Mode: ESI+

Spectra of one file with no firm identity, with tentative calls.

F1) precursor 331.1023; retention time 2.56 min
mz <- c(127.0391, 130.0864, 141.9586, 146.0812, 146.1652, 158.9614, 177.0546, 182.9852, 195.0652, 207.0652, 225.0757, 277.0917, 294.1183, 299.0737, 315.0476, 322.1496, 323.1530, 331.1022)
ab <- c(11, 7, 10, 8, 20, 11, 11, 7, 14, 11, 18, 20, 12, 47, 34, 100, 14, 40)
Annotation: The ion is C14H19O9+. This scan alone may not settle the call. Much of the strong signal is not assigned to this ion.

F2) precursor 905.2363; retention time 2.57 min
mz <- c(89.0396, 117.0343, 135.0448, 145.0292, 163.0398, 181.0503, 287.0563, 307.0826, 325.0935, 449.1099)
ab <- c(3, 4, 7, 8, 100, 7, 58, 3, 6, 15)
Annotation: [M+H]+ of C41H44O23; a weak lead is O=C(C=Cc1ccc(O)c(O)c1)OCC1OC(OC2C(Oc3c(-c4ccc(O)cc4)oc4cc(OC5OC(CO)C(O)C(O)C5O)cc(O)c4c3=O)OCC(O)C2O)C(O)C(O)C1O or something close to it. Likely class: Flavonoids. Estimated probability 0.52.
Assigned peaks: 449.1099: C21H21O11+ | 325.0935: C15H17O8+ | 287.0563: C15H11O6+ | 181.0503: C9H9O4+ | 163.0398: C9H7O3+ | 145.0292: C9H5O2+ | 135.0448: C8H7O2+ | 117.0343: C8H5O+
Possible structures for C41H44O23 [M+H]+ (probability): O=C(C=Cc1ccc(O)c(O)c1)OCC1OC(OC2C(Oc3c(-c4ccc(O)cc4)oc4cc(OC5OC(CO)C(O)C(O)C5O)cc(O)c4c3=O)OCC(O)C2O)C(O)C(O)C1O, p=0.36 | not listed, p=0.64

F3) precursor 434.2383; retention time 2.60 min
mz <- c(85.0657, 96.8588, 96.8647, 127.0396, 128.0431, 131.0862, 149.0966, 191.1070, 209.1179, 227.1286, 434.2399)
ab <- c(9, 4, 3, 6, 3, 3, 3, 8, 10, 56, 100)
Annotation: Likely formula C20H32O9 ([M+NH4]+, ion C20H36NO9+). Likely class: Fatty Acyls. Estimated probability 0.77.
Assigned peaks: 434.2399: C20H36NO9+ (precursor) | 227.1286: C12H19O4+ | 209.1179: C12H17O3+ | 191.1070: C12H15O2+ | 149.0966: C10H13O+ | 131.0862: C10H11+ | 127.0396: C6H7O3+ | 85.0657: C5H9O+
Possible structures for C20H32O9 [M+NH4]+ (probability): Ethyl 7-epi-12-hydroxyjasmonate glucoside, CCOC(=O)CC1CCC(=O)C1CC=CCCOC1OC(CO)C(O)C(O)C1O, p=0.12 | not listed, p=0.88

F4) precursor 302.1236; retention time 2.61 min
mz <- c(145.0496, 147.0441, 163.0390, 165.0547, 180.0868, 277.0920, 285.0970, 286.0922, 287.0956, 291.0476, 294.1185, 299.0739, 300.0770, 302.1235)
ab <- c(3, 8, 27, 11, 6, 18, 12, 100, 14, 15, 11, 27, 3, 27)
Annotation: Tentative formulas, best first: C13H20NO7+ (55% of fragment height). The first would be C13H16O7 as [M+NH4]+. Assuming C13H20NO7+: peaks explained: 286.0922 C12H16NO7+, 285.0970 C13H17O7+, 180.0868 C6H14NO5+, 165.0547 C9H9O3+, 163.0390 C9H7O3+, 147.0441 C9H7O2+. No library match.

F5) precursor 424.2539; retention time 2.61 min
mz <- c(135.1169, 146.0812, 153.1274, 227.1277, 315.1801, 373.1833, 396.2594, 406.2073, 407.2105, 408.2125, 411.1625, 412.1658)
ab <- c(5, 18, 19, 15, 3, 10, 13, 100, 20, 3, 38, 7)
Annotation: Neutral losses: CO to 396.2594. Low-mass fragments fit 146.0812 C6H12NO3+. Formula: undetermined. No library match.

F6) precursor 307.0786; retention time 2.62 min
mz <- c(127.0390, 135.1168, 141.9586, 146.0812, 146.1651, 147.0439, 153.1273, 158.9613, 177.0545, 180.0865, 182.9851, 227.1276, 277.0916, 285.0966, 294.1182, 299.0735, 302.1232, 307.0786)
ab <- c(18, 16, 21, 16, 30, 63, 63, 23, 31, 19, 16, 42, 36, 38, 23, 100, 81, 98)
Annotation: Low-mass fragments fit 146.0812 C6H12NO3+. Formula: undetermined. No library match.

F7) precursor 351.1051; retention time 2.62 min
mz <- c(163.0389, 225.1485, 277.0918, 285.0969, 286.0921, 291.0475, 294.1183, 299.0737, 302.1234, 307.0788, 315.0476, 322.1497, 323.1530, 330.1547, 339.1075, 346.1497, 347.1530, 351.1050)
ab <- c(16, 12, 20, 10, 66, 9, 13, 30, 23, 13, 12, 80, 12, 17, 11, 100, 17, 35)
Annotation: The ion is C15H20NaO8+. This scan alone may not settle the call. Much of the strong signal is not assigned to this ion.

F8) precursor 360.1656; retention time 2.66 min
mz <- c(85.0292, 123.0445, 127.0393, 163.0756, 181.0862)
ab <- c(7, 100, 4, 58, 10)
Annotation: [M+NH4]+ of C16H22O8; a weak lead is CC(=O)CCc1ccc(OC2OC(CO)C(O)C(O)C2O)c(O)c1 or something close to it. Likely class: Organooxygen compounds. Estimated probability 0.51.
Assigned peaks: 181.0862: C10H13O3+ | 163.0756: C10H11O2+ | 123.0445: C7H7O2+ | 85.0292: C4H5O2+
Possible structures for C16H22O8 [M+NH4]+ (probability): Myzodendrone, CC(=O)CCc1ccc(O)c(OC2OC(CO)C(O)C(O)C2O)c1, p=0.16 | CC(=O)CCc1ccc(OC2OC(CO)C(O)C(O)C2O)c(O)c1, p=0.08 | not listed, p=0.76
